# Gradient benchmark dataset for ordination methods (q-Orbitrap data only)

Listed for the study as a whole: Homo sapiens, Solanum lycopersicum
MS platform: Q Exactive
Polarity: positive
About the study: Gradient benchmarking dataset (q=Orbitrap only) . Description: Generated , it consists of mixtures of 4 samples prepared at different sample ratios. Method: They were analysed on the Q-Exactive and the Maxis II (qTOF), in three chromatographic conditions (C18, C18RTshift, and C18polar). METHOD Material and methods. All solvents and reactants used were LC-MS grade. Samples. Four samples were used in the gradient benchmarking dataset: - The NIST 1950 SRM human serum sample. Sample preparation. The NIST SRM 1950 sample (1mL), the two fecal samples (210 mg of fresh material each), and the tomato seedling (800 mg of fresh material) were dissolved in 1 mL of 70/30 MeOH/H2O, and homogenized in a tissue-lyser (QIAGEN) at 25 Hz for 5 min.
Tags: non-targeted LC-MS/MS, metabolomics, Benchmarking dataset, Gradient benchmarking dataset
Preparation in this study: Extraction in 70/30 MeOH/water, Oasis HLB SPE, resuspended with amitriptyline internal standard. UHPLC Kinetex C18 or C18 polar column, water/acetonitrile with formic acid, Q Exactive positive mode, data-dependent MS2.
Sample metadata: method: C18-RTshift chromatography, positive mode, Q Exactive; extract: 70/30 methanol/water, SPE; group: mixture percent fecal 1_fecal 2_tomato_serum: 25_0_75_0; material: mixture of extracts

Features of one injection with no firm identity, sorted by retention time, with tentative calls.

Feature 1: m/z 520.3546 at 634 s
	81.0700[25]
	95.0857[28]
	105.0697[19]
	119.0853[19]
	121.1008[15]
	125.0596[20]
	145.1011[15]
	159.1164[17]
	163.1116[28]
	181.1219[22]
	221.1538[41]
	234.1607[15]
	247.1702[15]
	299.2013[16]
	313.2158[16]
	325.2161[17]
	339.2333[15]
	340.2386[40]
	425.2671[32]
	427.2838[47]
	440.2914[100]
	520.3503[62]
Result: Candidate ion formulas, none certain: C30H51NO4P+ (96% of fragment height). Under C30H51NO4P+: peaks explained: 440.2914 C24H43NO4P+, 163.1116 C11H15O+, 159.1164 C12H15+, 145.1011 C11H13+, 119.0853 C9H11+, 105.0697 C8H9+, 95.0857 C7H11+, 81.0700 C6H9+. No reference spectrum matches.

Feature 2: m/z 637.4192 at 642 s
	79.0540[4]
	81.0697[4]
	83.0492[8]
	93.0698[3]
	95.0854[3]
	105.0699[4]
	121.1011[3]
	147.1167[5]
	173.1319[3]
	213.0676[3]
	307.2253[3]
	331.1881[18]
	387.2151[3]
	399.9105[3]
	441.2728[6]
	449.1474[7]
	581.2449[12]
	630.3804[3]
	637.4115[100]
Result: Low-mass fragments fit 173.1319 C13H17+, 105.0699 C8H9+, 95.0854 C7H11+, 93.0698 C7H9+, 83.0492 C5H7O+, 81.0697 C6H9+, 79.0540 C6H7+. No confident formula. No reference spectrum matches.

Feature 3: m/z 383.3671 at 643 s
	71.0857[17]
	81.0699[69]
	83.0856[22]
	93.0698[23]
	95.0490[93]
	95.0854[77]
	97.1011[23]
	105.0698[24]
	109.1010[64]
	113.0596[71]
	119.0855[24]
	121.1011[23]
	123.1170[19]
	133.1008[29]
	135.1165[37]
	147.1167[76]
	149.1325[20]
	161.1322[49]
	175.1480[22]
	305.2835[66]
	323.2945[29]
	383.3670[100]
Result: The ion is C28H47+. Likely class: Steroids and steroid derivatives.
Structure candidates, most likely first: Campesterol, CC(C)C(C)CCC(C)C1CCC2C3CC=C4CC(O)CCC4(C)C3CCC12C as [M+H-H2O]+ (26%); 6alpha-hydroxycampestanol, CC(C)C(C)CCC(C)C1CCC2C3CC(O)C4CC(O)CCC4(C)C3CCC12C as [M+H-2H2O]+ (4%); none of these (70%)
Peaks: m/z 383.3670 C28H47+ precursor; m/z 175.1480 C13H19+; m/z 161.1322 C12H17+; m/z 149.1325 C11H17+; m/z 119.0855 C9H11+; m/z 109.1010 C8H13+; m/z 105.0698 C8H9+; m/z 97.1011 C7H13+; m/z 95.0854 C7H11+; m/z 93.0698 C7H9+; m/z 83.0856 C6H11+; m/z 81.0699 C6H9+; m/z 71.0857 C5H11+

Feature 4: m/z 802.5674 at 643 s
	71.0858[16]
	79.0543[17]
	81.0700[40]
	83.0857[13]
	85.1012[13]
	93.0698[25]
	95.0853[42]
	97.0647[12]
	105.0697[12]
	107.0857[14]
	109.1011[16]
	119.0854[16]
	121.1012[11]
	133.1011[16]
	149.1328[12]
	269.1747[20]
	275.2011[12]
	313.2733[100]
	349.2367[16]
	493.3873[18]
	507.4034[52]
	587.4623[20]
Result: Low-mass fragments fit 149.1328 C11H17+, 119.0854 C9H11+, 109.1011 C8H13+, 107.0857 C8H11+, 105.0697 C8H9+, 97.0647 C6H9O+, 95.0853 C7H11+, 93.0698 C7H9+, 85.1012 C6H13+, 83.0857 C6H11+, 81.0700 C6H9+, 79.0543 C6H7+, 71.0858 C5H11+. No confident formula. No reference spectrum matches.

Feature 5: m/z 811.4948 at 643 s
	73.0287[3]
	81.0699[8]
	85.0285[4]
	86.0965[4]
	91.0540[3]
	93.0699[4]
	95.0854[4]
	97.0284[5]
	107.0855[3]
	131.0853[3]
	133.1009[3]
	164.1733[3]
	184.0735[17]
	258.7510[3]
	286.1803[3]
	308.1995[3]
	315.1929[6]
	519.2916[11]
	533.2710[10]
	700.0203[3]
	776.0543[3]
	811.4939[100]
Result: Low-mass fragments fit 131.0853 C10H11+, 107.0855 C8H11+, 97.0284 C5H5O2+, 95.0854 C7H11+, 93.0699 C7H9+, 91.0540 C7H7+, 86.0965 C5H12N+, 85.0285 C4H5O2+, 81.0699 C6H9+, 73.0287 C3H5O2+. No confident formula. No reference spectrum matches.

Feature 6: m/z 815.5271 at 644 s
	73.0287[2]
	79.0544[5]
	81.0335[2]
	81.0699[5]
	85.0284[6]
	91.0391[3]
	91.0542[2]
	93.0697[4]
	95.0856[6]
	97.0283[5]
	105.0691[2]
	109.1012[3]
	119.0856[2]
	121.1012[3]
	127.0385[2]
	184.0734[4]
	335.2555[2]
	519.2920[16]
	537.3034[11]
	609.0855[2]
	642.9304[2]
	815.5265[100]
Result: Likely formula C45H76O11 ([M+Na]+, ion C45H76NaO11+).
Peaks: m/z 815.5265 C45H76NaO11+ precursor; m/z 537.3034 C27H46NaO9+; m/z 519.2920 C27H44NaO8+; m/z 335.2555 C19H36NaO3+; m/z 184.0734 C9H12O4+•; m/z 127.0385 C6H7O3+; m/z 119.0856 C9H11+; m/z 109.1012 C8H13+; m/z 105.0691 C8H9+; m/z 97.0283 C5H5O2+; m/z 95.0856 C7H11+; m/z 93.0697 C7H9+; m/z 91.0542 C7H7+; m/z 91.0391 C3H7O3+; m/z 85.0284 C4H5O2+; m/z 81.0699 C6H9+; m/z 81.0335 C5H5O+; m/z 79.0544 C6H7+; m/z 73.0287 C3H5O2+

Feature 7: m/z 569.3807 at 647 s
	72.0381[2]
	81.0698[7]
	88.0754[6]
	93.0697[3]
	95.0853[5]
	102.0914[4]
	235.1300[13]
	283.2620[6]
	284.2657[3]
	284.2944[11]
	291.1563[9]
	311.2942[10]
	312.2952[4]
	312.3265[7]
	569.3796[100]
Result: Low-mass fragments fit 102.0914 C5H12NO+, 95.0853 C7H11+, 93.0697 C7H9+, 88.0754 C4H10NO+, 81.0698 C6H9+. No confident formula. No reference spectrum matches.

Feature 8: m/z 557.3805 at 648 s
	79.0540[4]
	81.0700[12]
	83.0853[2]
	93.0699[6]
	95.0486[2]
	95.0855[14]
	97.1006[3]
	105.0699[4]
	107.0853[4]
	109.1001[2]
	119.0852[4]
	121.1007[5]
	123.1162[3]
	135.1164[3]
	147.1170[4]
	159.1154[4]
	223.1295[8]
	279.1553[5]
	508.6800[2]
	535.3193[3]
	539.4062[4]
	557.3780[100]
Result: Low-mass fragments fit 119.0852 C9H11+, 107.0853 C8H11+, 105.0699 C8H9+, 97.1006 C7H13+, 95.0855 C7H11+, 95.0486 C6H7O+, 93.0699 C7H9+, 83.0853 C6H11+, 81.0700 C6H9+, 79.0540 C6H7+. Candidate ion formulas, none certain: C32H54NaO6+ (70% of fragment height). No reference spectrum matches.

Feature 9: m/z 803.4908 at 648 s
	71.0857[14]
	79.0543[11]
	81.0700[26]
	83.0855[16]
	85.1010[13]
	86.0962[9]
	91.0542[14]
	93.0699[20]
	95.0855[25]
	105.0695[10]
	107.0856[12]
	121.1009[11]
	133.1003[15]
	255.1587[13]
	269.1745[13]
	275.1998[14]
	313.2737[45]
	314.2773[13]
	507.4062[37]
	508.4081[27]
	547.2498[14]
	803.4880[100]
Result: Low-mass fragments fit 107.0856 C8H11+, 105.0695 C8H9+, 95.0855 C7H11+, 93.0699 C7H9+, 91.0542 C7H7+, 86.0962 C5H12N+, 85.1010 C6H13+, 83.0855 C6H11+, 81.0700 C6H9+, 79.0543 C6H7+, 71.0857 C5H11+. No confident formula. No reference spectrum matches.

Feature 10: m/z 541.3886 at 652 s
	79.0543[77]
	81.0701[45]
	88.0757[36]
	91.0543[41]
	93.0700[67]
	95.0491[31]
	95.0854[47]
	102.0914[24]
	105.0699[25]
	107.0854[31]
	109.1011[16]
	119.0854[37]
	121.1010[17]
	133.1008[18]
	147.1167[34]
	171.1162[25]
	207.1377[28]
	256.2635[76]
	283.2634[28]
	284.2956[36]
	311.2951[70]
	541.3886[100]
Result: Low-mass fragments fit 171.1162 C13H15+, 119.0854 C9H11+, 109.1011 C8H13+, 107.0854 C8H11+, 105.0699 C8H9+, 102.0914 C5H12NO+, 95.0854 C7H11+, 95.0491 C6H7O+, 93.0700 C7H9+, 91.0543 C7H7+, 88.0757 C4H10NO+, 81.0701 C6H9+, 79.0543 C6H7+. No confident formula. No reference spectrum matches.

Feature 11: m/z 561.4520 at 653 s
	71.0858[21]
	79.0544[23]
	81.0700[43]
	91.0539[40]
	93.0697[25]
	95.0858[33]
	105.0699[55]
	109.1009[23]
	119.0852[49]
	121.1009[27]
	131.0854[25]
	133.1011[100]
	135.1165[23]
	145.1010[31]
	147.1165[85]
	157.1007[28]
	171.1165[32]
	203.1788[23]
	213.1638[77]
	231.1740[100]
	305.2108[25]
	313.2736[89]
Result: Likely formula C35H60O5 ([M+H]+, ion C35H61O5+).
Peaks: m/z 313.2736 C19H37O3+; m/z 305.2108 C19H29O3+; m/z 231.1740 C16H23O+; m/z 213.1638 C16H21+; m/z 203.1788 C15H23+; m/z 171.1165 C13H15+; m/z 157.1007 C12H13+; m/z 145.1010 C11H13+; m/z 131.0854 C10H11+; m/z 119.0852 C9H11+; m/z 109.1009 C8H13+; m/z 105.0699 C8H9+; m/z 95.0858 C7H11+; m/z 93.0697 C7H9+; m/z 91.0539 C7H7+; m/z 81.0700 C6H9+; m/z 79.0544 C6H7+; m/z 71.0858 C5H11+

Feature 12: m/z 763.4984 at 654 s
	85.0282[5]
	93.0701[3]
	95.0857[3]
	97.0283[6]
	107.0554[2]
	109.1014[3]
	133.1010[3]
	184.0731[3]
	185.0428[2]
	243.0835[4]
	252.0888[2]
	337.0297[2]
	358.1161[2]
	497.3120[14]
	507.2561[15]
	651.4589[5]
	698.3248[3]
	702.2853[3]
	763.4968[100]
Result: Best ion formula, uncertain: C43H71O11+.

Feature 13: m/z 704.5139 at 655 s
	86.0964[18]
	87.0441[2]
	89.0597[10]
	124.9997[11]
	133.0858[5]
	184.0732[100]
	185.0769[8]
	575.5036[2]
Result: Low-mass fragments fit 89.0597 C4H9O2+, 86.0964 C5H12N+. No confident formula. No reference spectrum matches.

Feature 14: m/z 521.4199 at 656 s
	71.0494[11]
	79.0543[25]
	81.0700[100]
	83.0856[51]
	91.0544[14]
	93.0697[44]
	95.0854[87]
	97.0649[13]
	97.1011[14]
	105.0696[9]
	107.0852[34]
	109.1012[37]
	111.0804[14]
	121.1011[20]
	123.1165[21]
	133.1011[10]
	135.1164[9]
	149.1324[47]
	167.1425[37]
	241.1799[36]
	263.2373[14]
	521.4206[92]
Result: Best ion formula, uncertain: C32H57O5+.
Peaks: m/z 521.4206 C32H57O5+ precursor; m/z 263.2373 C18H31O+; m/z 241.1799 C14H25O3+; m/z 167.1425 C11H19O+; m/z 149.1324 C11H17+; m/z 111.0804 C7H11O+; m/z 109.1012 C8H13+; m/z 107.0852 C8H11+; m/z 105.0696 C8H9+; m/z 97.1011 C7H13+; m/z 97.0649 C6H9O+; m/z 95.0854 C7H11+; m/z 93.0697 C7H9+; m/z 91.0544 C7H7+; m/z 83.0856 C6H11+; m/z 81.0700 C6H9+; m/z 79.0543 C6H7+; m/z 71.0494 C4H7O+

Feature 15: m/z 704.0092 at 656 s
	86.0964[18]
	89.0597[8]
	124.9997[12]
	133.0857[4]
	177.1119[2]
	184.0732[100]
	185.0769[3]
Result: Low-mass fragments fit 89.0597 C4H9O2+, 86.0964 C5H12N+. No confident formula. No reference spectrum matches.

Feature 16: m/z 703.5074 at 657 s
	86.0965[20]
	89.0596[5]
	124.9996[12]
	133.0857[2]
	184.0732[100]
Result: Low-mass fragments fit 89.0596 C4H9O2+, 86.0965 C5H12N+. No confident formula. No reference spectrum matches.

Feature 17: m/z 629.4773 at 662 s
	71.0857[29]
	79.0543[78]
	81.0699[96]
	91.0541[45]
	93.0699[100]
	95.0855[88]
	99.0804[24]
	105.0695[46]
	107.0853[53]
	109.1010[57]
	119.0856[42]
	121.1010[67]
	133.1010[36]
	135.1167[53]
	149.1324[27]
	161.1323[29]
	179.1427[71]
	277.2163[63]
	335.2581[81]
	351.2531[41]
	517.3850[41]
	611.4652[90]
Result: Best ion formula, uncertain: C39H65O6+.
Peaks: m/z 611.4652 C39H63O5+; m/z 351.2531 C21H35O4+; m/z 335.2581 C21H35O3+; m/z 277.2163 C18H29O2+; m/z 179.1427 C12H19O+; m/z 161.1323 C12H17+; m/z 149.1324 C11H17+; m/z 119.0856 C9H11+; m/z 109.1010 C8H13+; m/z 107.0853 C8H11+; m/z 105.0695 C8H9+; m/z 99.0804 C6H11O+; m/z 95.0855 C7H11+; m/z 93.0699 C7H9+; m/z 91.0541 C7H7+; m/z 81.0699 C6H9+; m/z 79.0543 C6H7+; m/z 71.0857 C5H11+

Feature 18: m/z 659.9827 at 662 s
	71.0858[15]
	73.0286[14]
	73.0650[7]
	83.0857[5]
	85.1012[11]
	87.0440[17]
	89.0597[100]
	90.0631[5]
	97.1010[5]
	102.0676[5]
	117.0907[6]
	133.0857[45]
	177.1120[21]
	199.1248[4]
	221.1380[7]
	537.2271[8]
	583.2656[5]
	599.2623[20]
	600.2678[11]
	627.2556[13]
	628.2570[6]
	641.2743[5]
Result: Low-mass fragments fit 117.0907 C6H13O2+, 89.0597 C4H9O2+, 87.0440 C4H7O2+, 85.1012 C6H13+, 83.0857 C6H11+, 73.0650 C4H9O+, 73.0286 C3H5O2+, 71.0858 C5H11+. No confident formula. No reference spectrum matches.

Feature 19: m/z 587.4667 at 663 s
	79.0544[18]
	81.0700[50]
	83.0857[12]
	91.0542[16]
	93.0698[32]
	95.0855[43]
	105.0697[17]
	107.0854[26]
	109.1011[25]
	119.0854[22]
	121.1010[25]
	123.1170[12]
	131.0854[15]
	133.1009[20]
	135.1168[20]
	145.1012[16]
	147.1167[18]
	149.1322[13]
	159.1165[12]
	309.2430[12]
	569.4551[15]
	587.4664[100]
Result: Best ion formula, uncertain: C37H63O5+.
Peaks: m/z 587.4664 C37H63O5+ precursor; m/z 569.4551 C37H61O4+; m/z 309.2430 C19H33O3+; m/z 159.1165 C12H15+; m/z 149.1322 C11H17+; m/z 145.1012 C11H13+; m/z 131.0854 C10H11+; m/z 119.0854 C9H11+; m/z 109.1011 C8H13+; m/z 107.0854 C8H11+; m/z 105.0697 C8H9+; m/z 95.0855 C7H11+; m/z 93.0698 C7H9+; m/z 91.0542 C7H7+; m/z 83.0857 C6H11+; m/z 81.0700 C6H9+; m/z 79.0544 C6H7+

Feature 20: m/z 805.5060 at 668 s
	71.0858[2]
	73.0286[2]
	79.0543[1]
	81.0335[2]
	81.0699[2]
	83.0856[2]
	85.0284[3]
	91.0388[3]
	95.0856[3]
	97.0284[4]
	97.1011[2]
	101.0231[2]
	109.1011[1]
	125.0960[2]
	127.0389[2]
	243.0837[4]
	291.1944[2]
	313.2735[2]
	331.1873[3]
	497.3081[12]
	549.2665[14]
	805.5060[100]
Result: Likely formula C43H74O12 ([M+Na]+, ion C43H74NaO12+).
Peaks: m/z 805.5060 C43H74NaO12+ precursor; m/z 549.2665 C27H42NaO10+; m/z 497.3081 C25H46NaO8+; m/z 331.1873 C18H28NaO4+; m/z 313.2735 C19H37O3+; m/z 291.1944 C18H27O3+; m/z 243.0837 C9H16NaO6+; m/z 127.0389 C6H7O3+; m/z 125.0960 C8H13O+; m/z 109.1011 C8H13+; m/z 101.0231 C4H5O3+; m/z 97.1011 C7H13+; m/z 97.0284 C5H5O2+; m/z 95.0856 C7H11+; m/z 91.0388 C3H7O3+; m/z 85.0284 C4H5O2+; m/z 83.0856 C6H11+; m/z 81.0699 C6H9+; m/z 81.0335 C5H5O+; m/z 79.0543 C6H7+; m/z 73.0286 C3H5O2+; m/z 71.0858 C5H11+

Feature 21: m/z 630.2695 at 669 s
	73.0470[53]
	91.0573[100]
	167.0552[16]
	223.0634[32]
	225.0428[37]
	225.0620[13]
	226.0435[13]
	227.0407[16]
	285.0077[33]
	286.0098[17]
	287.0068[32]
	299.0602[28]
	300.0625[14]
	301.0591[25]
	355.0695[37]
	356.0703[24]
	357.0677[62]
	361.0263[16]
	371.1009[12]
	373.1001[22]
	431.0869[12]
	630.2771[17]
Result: No confident formula. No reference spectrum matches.

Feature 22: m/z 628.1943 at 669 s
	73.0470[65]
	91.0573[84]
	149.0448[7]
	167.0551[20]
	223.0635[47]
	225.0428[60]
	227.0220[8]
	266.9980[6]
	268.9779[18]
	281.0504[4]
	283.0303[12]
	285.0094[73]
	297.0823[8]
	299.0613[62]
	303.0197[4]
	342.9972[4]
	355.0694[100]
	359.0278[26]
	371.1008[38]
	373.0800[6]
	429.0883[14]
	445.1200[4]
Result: Reads as siloxane background ion.
